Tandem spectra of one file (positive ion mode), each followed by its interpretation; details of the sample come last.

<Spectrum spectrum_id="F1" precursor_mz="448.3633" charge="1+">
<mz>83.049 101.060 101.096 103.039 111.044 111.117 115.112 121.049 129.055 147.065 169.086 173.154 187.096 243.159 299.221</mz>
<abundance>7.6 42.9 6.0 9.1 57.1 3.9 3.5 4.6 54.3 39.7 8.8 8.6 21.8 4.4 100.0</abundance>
<label>"C5H7O+" "C5H9O2+" "C6H13O+" "C4H7O3+" "C6H7O2+" "" "" "C4H9O4+" "C6H9O3+" "C6H11O4+" "C9H13O3+" "C10H21O2+" "C9H15O4+" "C13H23O4+" ""</label>
</Spectrum>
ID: Ion C24H50NO6+, likely [M+NH4]+ of C24H46O6; structure open. Elutes at 11.4 min.

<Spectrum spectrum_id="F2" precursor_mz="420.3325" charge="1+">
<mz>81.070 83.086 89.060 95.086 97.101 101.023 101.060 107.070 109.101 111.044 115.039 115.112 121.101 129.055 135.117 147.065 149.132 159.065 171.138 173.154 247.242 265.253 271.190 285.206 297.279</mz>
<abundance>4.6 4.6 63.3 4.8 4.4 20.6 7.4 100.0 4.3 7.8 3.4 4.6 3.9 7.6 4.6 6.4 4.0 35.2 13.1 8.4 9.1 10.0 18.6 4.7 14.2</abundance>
<label>"C6H9+" "C6H11+" "" "C7H11+" "C7H13+" "C4H5O3+" "C5H9O2+" "C4H11O3+" "C8H13+" "C6H7O2+" "" "C7H15O+" "" "C6H9O3+" "C10H15+" "C6H11O4+" "C11H17+" "C7H11O4+" "C10H19O2+" "C10H21O2+" "" "" "" "" "C19H37O2+"</label>
</Spectrum>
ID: Tentative composition C22H46NO6+. Elutes at 11.2 min.

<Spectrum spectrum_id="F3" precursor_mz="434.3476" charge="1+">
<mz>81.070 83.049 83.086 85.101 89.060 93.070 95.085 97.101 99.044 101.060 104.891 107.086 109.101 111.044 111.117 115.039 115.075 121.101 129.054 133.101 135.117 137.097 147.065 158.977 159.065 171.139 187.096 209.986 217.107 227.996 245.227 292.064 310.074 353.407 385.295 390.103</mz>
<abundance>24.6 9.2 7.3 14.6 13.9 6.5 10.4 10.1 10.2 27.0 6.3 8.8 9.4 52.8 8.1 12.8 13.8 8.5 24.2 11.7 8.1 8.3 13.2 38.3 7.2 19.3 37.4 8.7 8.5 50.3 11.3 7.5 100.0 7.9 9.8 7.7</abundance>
<label>"C6H9+" "C5H7O+" "C6H11+" "C6H13+" "" "C7H9+" "C7H11+" "C7H13+" "C5H7O2+" "C5H9O2+" "" "C8H11+" "C8H13+" "C6H7O2+" "C8H15+" "C5H7O3+" "C6H11O2+" "C9H13+" "C6H9O3+" "C10H13+" "C10H15+" "C9H13O+" "C6H11O4+" "" "C7H11O4+" "" "C9H15O4+" "" "C10H17O5+" "" "" "" "" "" "C22H41O5+ (loss of CH7NO)" ""</label>
</Spectrum>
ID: Ion C23H48NO6+, likely [M+NH4]+ of C23H44O6; structure open. A better scan would help confirm this. Elutes at 11.4 min.

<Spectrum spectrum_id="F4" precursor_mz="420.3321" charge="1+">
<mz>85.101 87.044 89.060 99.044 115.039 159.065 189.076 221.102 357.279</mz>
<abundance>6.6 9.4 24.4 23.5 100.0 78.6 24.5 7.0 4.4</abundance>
<label>"C6H13+" "C4H7O2+" "" "C5H7O2+" "C5H7O3+" "C7H11O4+" "C8H13O5+" "C9H17O6+" ""</label>
</Spectrum>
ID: Ion C22H46NO6+, likely [M+NH4]+ of C22H42O6; structure open. A better scan would help confirm this. Elutes at 11.4 min.

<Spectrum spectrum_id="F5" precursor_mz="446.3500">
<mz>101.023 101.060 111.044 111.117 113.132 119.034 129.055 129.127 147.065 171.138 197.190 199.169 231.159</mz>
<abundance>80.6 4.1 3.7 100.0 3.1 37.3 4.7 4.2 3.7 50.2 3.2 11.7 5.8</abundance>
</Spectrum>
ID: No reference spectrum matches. No formula scored well. Fragments with one fitting formula: 171.138 C10H19O2+, 119.034 C4H7O4+, 111.117 C8H15+, 101.023 C4H5O3+. Elutes at 11.4 min.

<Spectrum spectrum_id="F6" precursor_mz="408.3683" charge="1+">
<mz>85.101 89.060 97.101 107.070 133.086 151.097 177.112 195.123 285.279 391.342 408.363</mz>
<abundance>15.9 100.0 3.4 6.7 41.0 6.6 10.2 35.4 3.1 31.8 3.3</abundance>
<label>"C6H13+" "" "" "C4H11O3+" "" "C6H15O4+" "" "C8H19O5+" "" "C22H47O5+ (loss of NH3)" ""</label>
</Spectrum>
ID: [M+NH4]+ of C22H46O5; a weak lead is 2-[2-[2-(2-tetradecoxyethoxy)ethoxy]ethoxy]ethanol, CCCCCCCCCCCCCCOCCOCCOCCOCCO or something close to it. Class: Organooxygen compounds. Elutes at 11.3 min.
Structure candidates for C22H46O5 [M+NH4]+, most likely first: 2-[2-[2-(2-tetradecoxyethoxy)ethoxy]ethoxy]ethanol, CCCCCCCCCCCCCCOCCOCCOCCOCCO: 0.69 | not listed: 0.31

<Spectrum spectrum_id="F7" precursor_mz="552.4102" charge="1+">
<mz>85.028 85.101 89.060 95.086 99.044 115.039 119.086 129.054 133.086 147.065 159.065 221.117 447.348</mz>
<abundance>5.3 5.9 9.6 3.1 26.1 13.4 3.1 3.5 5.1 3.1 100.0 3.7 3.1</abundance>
<label>"C4H5O2+" "C6H13+" "C4H9O2+" "" "C5H7O2+" "C5H7O3+" "" "" "C6H13O3+" "" "C7H11O4+" "" ""</label>
</Spectrum>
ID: Ion C28H58NO9+, likely [M+NH4]+ of C28H54O9; structure open. Class: Carboxylic acids and derivatives. Elutes at 11.3 min.
Structure candidates for C28H54O9 [M+NH4]+, most likely first: CCCCCCCCCCCCCOCCOCCOCCOCCOCCOC(=O)CCC(=O)OC (in silico): 0.14 | CCCCCCCCCCCCCOCCOCCOCCOCCOCCOC(=O)CCCC(=O)O (in silico): 0.03 | not listed: 0.83

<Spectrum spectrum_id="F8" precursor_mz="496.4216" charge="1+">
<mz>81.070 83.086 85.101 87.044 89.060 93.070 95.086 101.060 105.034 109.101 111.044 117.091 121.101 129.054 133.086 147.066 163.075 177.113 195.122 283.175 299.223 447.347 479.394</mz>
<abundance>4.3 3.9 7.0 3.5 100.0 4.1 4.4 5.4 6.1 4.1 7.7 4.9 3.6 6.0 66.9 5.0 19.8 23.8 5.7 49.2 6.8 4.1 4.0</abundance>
<label>"C6H9+" "" "C6H13+" "" "" "C7H9+" "C7H11+" "C5H9O2+" "C7H5O+" "C8H13+" "C6H7O2+" "C6H13O2+" "" "C6H9O3+" "" "C6H11O4+" "C10H11O2+" "" "C8H19O5+" "C12H27O7+" "" "" ""</label>
</Spectrum>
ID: Ion C26H58NO7+, likely [M+NH4]+ of C26H54O7; structure open. Elutes at 11.2 min.
Structure candidates for C26H54O7 [M+NH4]+, most likely first: 3,6,9,12,15,18-Hexaoxadotriacontan-1-ol, CCCCCCCCCCCCCCOCCOCCOCCOCCOCCOCCO: 0.30 | CCCCCCCCCCCCC(C)OCCOCCOCCOCCOCCOCCO (in silico): 0.07 | not listed: 0.63

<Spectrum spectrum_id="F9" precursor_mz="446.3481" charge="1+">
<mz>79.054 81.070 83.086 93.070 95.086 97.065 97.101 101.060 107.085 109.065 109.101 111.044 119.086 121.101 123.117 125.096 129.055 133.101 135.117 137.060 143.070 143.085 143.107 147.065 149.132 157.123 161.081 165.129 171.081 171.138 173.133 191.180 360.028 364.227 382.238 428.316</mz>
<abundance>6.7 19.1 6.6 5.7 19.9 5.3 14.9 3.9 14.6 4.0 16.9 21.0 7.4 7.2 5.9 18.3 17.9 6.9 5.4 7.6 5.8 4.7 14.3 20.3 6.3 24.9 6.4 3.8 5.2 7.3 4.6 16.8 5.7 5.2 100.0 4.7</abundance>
<label>"C6H7+" "C6H9+" "C6H11+" "C7H9+" "C7H11+" "C6H9O+" "C7H13+" "" "C8H11+" "C7H9O+" "C8H13+" "C6H7O2+" "C9H11+" "C9H13+" "C9H15+" "C8H13O+" "C6H9O3+" "C10H13+" "C10H15+" "C8H9O2+" "C7H11O3+" "C11H11+" "C8H15O2+" "C6H11O4+" "C11H17+" "C9H17O2+" "C7H13O4+" "" "C12H11O+" "C10H19O2+" "C13H17+" "C14H23+" "" "" "" ""</label>
</Spectrum>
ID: Tentative composition C24H48NO6+. Elutes at 11.2 min.
Structure candidates for C24H44O6 [M+NH4]+, most likely first: Sorbitan monooleate, CCCCCCCCC=CCCCCCCCC(=O)OCC(O)C1OCC(O)C1O: 0.31 | not listed: 0.69

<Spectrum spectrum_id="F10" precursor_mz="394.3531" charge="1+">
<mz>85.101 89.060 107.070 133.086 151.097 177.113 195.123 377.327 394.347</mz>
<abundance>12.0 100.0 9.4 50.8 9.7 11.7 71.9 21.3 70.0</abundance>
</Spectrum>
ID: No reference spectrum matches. No formula scored well. Precursor loses NH3 to 377.327. Fragments with one fitting formula: 151.097 C6H15O4+, 133.086 C6H13O3+, 107.070 C4H11O3+, 89.060 C4H9O2+, 85.101 C6H13+. Elutes at 11.1 min.

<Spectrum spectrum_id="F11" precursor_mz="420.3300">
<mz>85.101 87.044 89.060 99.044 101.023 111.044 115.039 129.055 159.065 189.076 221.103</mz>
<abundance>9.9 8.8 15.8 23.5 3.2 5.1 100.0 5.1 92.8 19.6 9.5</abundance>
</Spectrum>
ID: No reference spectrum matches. No formula scored well. Fragments with one fitting formula: 159.065 C7H11O4+, 129.055 C6H9O3+, 115.039 C5H7O3+, 111.044 C6H7O2+, 99.044 C5H7O2+, 89.060 C4H9O2+, 87.044 C4H7O2+, 85.101 C6H13+. Elutes at 11.3 min.

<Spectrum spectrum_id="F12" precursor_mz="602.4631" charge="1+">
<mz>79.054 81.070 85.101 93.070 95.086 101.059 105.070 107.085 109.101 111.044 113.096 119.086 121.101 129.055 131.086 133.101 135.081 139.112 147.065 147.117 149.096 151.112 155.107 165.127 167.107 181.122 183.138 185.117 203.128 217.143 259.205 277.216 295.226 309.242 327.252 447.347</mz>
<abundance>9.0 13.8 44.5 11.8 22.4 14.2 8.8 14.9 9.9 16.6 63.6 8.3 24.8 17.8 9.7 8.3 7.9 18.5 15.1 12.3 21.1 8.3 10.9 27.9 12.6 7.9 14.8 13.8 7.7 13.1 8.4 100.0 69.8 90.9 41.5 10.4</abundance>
<label>"C6H7+" "C6H9+" "C6H13+" "C7H9+" "C7H11+" "C5H9O2+" "C8H9+" "C8H11+" "C8H13+" "C6H7O2+" "C7H13O+" "C9H11+" "C9H13+" "C6H9O3+" "C10H11+" "C10H13+" "C9H11O+" "C9H15O+" "C6H11O4+" "C11H15+" "C10H13O+" "C10H15O+" "C9H15O2+" "C11H17O+" "C10H15O2+" "C11H17O2+" "C11H19O2+" "C10H17O3+" "C10H19O4+" "C11H21O4+" "C18H27O+" "C18H29O2+" "C18H31O3+" "C19H33O3+" "C19H35O4+" ""</label>
</Spectrum>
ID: Tentative composition C33H64NO8+. Elutes at 11.4 min.

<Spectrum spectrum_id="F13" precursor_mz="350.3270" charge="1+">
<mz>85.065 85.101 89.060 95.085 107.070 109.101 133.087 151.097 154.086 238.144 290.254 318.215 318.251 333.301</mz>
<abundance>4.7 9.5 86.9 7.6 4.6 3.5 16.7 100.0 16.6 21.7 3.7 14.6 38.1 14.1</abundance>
<label>"C5H9O+" "C6H13+" "" "C7H11+" "C4H11O3+" "" "" "C6H15O4+" "" "" "" "" "" "C19H41O4+ (loss of NH3)"</label>
</Spectrum>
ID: [M+NH4]+ of C19H40O4; a weak lead is 2-[2-(2-tridecoxyethoxy)ethoxy]ethanol, CCCCCCCCCCCCCOCCOCCOCCO or something close to it. Elutes at 11.2 min.
Structure candidates for C19H40O4 [M+NH4]+, most likely first: 2-[2-(2-tridecoxyethoxy)ethoxy]ethanol, CCCCCCCCCCCCCOCCOCCOCCO: 0.70 | not listed: 0.30

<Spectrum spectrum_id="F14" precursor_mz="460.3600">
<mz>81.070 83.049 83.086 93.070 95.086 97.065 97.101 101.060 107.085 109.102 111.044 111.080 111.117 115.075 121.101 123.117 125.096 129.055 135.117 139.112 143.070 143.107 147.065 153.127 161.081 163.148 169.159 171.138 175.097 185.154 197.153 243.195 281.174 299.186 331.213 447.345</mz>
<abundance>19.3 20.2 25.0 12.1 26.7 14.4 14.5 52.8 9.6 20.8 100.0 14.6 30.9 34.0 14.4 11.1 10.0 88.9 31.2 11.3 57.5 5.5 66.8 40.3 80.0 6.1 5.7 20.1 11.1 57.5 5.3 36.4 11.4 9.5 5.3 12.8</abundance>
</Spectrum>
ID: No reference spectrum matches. No formula scored well. Fragments with one fitting formula: 171.138 C10H19O2+, 169.159 C11H21O+, 163.148 C12H19+, 161.081 C7H13O4+, 153.127 C10H17O+, 147.065 C6H11O4+, 143.107 C8H15O2+, 143.070 C7H11O3+, 139.112 C9H15O+, 135.117 C10H15+, 129.055 C6H9O3+, 125.096 C8H13O+, 123.117 C9H15+, 121.101 C9H13+, 115.075 C6H11O2+, 111.117 C8H15+, 111.080 C7H11O+, 111.044 C6H7O2+, 109.102 C8H13+, 107.085 C8H11+, 101.060 C5H9O2+, 97.101 C7H13+, 97.065 C6H9O+, 95.086 C7H11+, 93.070 C7H9+, 83.086 C6H11+, 83.049 C5H7O+, 81.070 C6H9+. Elutes at 11.5 min.

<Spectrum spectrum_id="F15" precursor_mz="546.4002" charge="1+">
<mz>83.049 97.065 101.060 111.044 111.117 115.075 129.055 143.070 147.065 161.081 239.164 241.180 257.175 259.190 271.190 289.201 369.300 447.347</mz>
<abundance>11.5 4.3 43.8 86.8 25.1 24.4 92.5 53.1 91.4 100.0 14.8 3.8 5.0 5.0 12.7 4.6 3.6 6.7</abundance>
<label>"C5H7O+" "C6H9O+" "C5H9O2+" "C6H7O2+" "C8H15+" "C6H11O2+" "C6H9O3+" "C7H11O3+" "C6H11O4+" "C7H13O4+" "C14H23O3+" "" "C14H25O4+" "C14H27O4+" "C15H27O4+" "C15H29O5+" "" "C28H47O4+ (loss of CH9NO4)"</label>
</Spectrum>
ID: [M+NH4]+ of C29H52O8; a weak lead is CCCCCCC(=O)OCCCCCC(=O)OCCCCCC(=O)OCCCCCC(=O)OCCCC or something close to it. Elutes at 11.3 min.

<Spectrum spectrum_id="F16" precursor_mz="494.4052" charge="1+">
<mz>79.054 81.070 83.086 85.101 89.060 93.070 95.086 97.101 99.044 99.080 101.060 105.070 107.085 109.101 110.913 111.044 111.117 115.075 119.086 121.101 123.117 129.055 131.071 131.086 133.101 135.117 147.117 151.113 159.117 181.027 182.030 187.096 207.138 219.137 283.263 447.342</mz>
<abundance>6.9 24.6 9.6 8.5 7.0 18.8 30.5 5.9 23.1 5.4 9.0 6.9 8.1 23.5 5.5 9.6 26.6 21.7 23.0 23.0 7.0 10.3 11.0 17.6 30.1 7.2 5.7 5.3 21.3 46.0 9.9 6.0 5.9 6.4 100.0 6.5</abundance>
<label>"C6H7+" "C6H9+" "C6H11+" "C6H13+" "" "C7H9+" "C7H11+" "C7H13+" "C5H7O2+" "C6H11O+" "C5H9O2+" "C8H9+" "C8H11+" "C8H13+" "" "C6H7O2+" "C8H15+" "C6H11O2+" "C9H11+" "C9H13+" "C9H15+" "C6H9O3+" "C6H11O3+" "C10H11+" "C10H13+" "C10H15+" "C11H15+" "C10H15O+" "C12H15+" "" "" "C9H15O4+" "C13H19O2+" "" "" ""</label>
</Spectrum>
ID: The ion is C26H56NO7+. Elutes at 11.5 min.

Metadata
Source given for the study: environmental samples
Acquired on: Q Exactive
Study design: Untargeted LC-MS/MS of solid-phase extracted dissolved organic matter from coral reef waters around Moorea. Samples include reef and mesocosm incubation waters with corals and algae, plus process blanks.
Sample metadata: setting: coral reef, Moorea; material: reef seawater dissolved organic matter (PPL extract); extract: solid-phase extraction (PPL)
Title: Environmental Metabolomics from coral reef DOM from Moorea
